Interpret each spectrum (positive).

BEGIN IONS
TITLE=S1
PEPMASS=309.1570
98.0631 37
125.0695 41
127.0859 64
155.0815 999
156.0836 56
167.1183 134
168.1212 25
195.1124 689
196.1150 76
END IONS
Possibly a dimer of the ion at 155.0815. Fragments with one fitting formula: 167.1183 C9H15N2O+, 155.0815 C7H11N2O2+. Retention 129 s.

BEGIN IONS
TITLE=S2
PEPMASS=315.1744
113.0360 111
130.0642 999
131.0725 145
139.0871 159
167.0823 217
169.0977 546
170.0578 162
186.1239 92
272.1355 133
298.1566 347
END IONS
Fragments with one fitting formula: 139.0871 C7H11N2O+. Retention 203 s.

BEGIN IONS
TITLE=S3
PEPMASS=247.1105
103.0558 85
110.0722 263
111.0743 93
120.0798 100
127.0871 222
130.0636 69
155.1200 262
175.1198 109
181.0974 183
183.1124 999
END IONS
Fragments with one fitting formula: 127.0871 C6H11N2O+. Retention 209 s.

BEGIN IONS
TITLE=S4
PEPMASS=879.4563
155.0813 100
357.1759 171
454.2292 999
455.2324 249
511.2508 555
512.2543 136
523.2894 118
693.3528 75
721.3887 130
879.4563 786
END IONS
Fragments with one fitting formula: 155.0813 C7H11N2O2+. Retention 243 s.

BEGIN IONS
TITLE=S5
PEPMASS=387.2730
107.0506 45
120.0804 771 C8H10N+
129.0680 80
166.0871 190 C9H12NO2+
178.1210 234 C9H17NNaO+
183.1219 50 C6H16N4NaO+
197.1286 225 C10H17N2O2+
202.1124 43
205.1305 999 C10H18N2NaO+
206.1330 78
END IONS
Ion formula C20H36N4NaO2+; adduct and structure open. A better scan would help confirm this. (p = 0.96). Retention 365 s.

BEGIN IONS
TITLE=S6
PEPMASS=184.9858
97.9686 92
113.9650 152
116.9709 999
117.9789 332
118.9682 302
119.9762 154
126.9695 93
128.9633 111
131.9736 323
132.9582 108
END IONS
Reads as inorganic or metal-containing ion. (p = 0.80). Retention 789 s.

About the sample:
Source: Staphylococcus aureus
Acquired on: maXis
Study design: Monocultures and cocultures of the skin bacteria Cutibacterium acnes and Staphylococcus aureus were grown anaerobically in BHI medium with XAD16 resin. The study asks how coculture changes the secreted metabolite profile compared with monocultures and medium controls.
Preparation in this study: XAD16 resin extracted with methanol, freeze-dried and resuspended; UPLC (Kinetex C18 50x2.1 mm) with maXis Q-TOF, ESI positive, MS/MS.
Setting: anaerobic
Strain: JE2
Method: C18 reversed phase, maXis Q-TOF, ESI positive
Material: culture XAD16 extract
Extract: methanol-water (4:1)
Medium: BHI with XAD16
Treatment: monoculture
Dataset: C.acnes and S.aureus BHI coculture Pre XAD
